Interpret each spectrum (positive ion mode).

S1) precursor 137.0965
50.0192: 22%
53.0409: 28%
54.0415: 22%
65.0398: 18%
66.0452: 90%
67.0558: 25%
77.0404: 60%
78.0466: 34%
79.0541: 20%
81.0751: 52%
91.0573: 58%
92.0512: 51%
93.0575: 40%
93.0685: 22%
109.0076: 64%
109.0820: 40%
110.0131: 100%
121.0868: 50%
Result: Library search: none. Formula: undetermined. By mass alone: 79.0541 C6H7+. Eluted at 2328 s.

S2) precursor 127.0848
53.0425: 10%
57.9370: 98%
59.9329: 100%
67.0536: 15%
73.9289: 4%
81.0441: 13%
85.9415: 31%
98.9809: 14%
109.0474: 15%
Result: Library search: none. Formula: undetermined. Neutral losses: C2H6O to 81.0441. By mass alone: 81.0441 C4H5N2+, 67.0536 C5H7+. Eluted at 2330 s.

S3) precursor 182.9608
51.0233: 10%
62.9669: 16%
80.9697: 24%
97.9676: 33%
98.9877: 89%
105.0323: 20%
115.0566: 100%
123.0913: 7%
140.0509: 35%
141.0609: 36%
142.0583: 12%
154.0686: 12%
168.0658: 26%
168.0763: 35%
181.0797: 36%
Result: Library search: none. Formula: undetermined. Eluted at 2329 s.

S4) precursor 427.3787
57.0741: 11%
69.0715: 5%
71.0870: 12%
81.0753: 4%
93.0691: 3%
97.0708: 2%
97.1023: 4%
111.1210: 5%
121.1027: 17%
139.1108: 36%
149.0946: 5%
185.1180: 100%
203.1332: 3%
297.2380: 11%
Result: Ion C26H51O4+, likely [M+H]+ of C26H50O4; structure open. Class: Fatty Acyls. This scan alone may not settle the call. Estimated probability 0.91. Eluted at 2337 s.
Structure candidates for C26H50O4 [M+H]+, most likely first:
Dioctyl sebacate, CCCCCCCCOC(=O)CCCCCCCCC(=O)OCCCCCCCC: 30%
bis (2ethylhexyl) sebacate, CCCCC(CC)COC(=O)CCCCCCCCC(=O)OCC(CC)CCCC: 13%
bis(6-methylheptyl) decanedioate, CC(C)CCCCCOC(=O)CCCCCCCCC(=O)OCCCCCC(C)C: 4%
none of these: 53%

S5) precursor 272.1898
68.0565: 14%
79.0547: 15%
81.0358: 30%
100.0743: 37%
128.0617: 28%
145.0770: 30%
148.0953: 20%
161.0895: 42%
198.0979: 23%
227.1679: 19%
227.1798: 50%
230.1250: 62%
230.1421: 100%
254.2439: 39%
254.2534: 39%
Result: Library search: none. Formula: undetermined. Neutral losses: CH3NO to 227.1679. By mass alone: 79.0547 C6H7+. Eluted at 2331 s.

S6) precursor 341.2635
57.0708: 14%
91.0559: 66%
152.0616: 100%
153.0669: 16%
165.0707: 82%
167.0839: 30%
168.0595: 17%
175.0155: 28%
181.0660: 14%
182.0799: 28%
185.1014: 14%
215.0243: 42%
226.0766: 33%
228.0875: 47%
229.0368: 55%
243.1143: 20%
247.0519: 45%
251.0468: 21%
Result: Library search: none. Formula: undetermined. By mass alone: 57.0708 C4H9+. Eluted at 2331 s.

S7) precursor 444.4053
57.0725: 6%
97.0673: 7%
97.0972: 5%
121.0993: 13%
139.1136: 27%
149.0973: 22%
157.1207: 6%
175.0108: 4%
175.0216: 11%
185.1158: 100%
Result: Tentative composition C26H54NO4+. Another ion of the same compound would help confirm this. Eluted at 2336 s.

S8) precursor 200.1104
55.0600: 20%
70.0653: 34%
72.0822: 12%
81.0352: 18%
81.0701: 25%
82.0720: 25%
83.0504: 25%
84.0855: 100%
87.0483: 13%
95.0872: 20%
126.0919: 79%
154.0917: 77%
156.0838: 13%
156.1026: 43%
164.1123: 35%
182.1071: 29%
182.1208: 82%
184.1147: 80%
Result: Main product ions: 156.0838 C8H14NS+, 126.0919 C7H12NO+, 81.0701 C6H9+, 70.0653 C4H8N+. Tentative composition C10H18NOS+. Eluted at 2332 s.

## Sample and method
Source given for the study: vinegar
Mass spectrometer: Agilent 5977B,  TripleTOF5600
Material: commercial vinegar
Data set: Comprehensive Metabolomic Comparison of Five Cereal Vinegars Using Non-Targeted and Chemical Isotope Labeling LC-MS Analysis
